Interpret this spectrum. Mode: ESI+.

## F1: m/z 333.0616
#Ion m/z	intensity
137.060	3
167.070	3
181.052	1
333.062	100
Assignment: Likely Sulfadimethoxine, COc1cc(NS(=O)(=O)c2ccc(N)cc2)nc(OC)n1 (C12H14N4O4S, [M+Na]+). Class: Benzene and substituted derivatives. This ion alone may not settle the call. Retention time: 3.0 min.
Fragment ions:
137.060: C8H9O2+
167.070: C9H11O3+
333.062: C12H14N4NaO4S+ precursor

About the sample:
Organism: Homo sapiens
Mass spectrometer: Q Exactive
Study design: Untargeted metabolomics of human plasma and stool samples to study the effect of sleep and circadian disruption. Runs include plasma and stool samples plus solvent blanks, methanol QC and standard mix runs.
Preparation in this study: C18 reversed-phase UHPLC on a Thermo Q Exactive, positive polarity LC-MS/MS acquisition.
Method: C18 RP-UHPLC, positive mode, Q Exactive
Material: feces
Study: ONR HumanStudy
